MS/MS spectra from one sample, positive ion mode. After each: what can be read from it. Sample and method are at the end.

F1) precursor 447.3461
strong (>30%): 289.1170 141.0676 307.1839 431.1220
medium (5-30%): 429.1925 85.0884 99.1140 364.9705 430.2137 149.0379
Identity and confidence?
Ion formula probably C28H47O4+. Much of the strong signal is not assigned to this ion. Eluted at 200 s.

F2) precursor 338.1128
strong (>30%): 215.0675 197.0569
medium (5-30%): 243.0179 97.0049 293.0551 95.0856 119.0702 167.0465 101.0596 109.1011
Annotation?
Neutral losses: C2H7N to 293.0551. Small ions: 119.0702 C5H11O3+, 109.1011 C8H13+, 101.0596 C5H9O2+, 95.0856 C7H11+. Tentative formulas, best first: C14H22NNaO5P+, score 0.21. Eluted at 179 s.

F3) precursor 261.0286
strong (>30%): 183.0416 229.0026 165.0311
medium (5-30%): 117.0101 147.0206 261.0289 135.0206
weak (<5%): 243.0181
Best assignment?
Likely metal adduct ion. Estimated probability 0.72. Eluted at 193 s.

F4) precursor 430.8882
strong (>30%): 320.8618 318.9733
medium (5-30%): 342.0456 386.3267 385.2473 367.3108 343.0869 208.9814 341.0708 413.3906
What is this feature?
Likely inorganic or metal-containing ion. This scan alone may not settle the call. Estimated probability 0.78. Eluted at 153 s.

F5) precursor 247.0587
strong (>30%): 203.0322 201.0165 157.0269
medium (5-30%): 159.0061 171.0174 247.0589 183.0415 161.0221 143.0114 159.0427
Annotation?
Neutral losses: C2H6O to 201.0165. Tentative formulas, best first: C7H12N4O4P+, score 0.22. Eluted at 163 s.

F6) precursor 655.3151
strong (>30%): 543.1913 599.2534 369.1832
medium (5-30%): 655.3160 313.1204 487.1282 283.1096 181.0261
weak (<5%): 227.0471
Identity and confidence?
Neutral losses: C4H8 to 599.2534. Tentative formulas, best first: C40H44N2NaO5+, score 0.18. Eluted at 176 s.

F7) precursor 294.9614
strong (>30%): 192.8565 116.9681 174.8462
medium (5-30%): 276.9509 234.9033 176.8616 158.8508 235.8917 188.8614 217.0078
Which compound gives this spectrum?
Likely inorganic or metal-containing ion. Estimated probability 0.80. Eluted at 161 s.

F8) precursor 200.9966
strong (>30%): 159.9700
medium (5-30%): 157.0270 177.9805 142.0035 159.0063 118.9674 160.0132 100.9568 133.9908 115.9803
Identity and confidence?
Tentative formulas, best first: C6H5N2O4S+, score 0.50. The first would be C6H4N2O4S as [M+H]+. If C6H5N2O4S+: fragment formulas: 159.9700 C4H2NO4S+, 133.9908 C3H4NO3S+, 115.9803 C3H2NO2S+. Eluted at 160 s.

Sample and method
Sample origin: Mus musculus
MS platform: LTQ Orbitrap Velos Pro
Preparation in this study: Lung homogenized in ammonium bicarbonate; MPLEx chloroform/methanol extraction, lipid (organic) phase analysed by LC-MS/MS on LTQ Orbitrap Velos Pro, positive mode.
Treatment: mock inoculation (PBS)
Time: 1 days
Method: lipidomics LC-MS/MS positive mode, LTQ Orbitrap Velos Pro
Material: lung
Dataset: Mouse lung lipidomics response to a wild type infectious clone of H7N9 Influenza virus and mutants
Tags: omics, lipidomics, H7N9
Accession: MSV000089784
